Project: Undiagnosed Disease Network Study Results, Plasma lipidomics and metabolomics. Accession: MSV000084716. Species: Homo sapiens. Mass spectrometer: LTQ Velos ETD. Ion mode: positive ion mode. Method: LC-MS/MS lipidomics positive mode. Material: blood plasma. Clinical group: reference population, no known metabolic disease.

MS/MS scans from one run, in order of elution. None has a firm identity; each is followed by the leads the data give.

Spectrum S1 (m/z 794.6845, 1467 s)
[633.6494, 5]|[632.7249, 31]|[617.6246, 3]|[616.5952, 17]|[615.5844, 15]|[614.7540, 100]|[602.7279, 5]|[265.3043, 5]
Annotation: Composition C48H92NO7+; not identified further. A better scan would help confirm this. Some main peaks are unassigned, so the spectrum may be mixed.

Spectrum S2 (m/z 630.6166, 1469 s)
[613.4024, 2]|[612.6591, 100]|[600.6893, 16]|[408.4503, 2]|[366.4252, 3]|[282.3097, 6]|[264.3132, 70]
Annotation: Reads as inorganic or metal-containing ion.

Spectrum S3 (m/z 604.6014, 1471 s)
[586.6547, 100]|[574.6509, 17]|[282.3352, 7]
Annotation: Best ion formula, uncertain: C40H78NO2+. A better scan would help confirm this. Some main peaks are unassigned, so the spectrum may be mixed.

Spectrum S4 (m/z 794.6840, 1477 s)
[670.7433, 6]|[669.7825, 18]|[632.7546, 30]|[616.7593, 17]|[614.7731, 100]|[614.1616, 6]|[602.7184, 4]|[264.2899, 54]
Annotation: Composition C48H92NO7+; not identified further. A better scan would help confirm this. Some main peaks are unassigned, so the spectrum may be mixed.

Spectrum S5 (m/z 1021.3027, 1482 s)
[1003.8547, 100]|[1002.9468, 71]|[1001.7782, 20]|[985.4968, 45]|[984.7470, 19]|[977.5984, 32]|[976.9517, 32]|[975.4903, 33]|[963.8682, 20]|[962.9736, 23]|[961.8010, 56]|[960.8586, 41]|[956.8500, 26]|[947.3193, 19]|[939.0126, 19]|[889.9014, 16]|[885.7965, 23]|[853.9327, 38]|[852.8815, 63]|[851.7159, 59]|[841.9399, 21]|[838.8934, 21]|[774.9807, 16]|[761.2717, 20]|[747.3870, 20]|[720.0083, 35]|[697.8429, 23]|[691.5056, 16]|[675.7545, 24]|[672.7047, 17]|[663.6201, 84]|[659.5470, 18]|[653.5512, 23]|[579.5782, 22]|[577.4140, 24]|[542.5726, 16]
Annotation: Best ion formula, uncertain: C47H54N2NaO22+. This ion alone may not settle the call. Some main peaks are unassigned, so the spectrum may be mixed.

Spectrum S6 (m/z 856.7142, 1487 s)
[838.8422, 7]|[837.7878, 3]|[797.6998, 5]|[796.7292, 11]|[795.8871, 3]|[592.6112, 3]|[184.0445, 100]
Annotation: Best ion formula, uncertain: C50H99NO7P+. A better scan would help confirm this.

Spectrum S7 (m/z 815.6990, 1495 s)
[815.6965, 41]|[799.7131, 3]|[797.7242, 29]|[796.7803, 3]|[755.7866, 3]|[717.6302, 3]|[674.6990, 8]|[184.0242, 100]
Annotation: Composition C47H96N2O6P+; not identified further. A better scan would help confirm this.

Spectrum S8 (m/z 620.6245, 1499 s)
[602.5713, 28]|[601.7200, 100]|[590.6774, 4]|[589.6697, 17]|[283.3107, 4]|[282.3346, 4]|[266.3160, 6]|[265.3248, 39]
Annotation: Reads as inorganic or metal-containing ion.
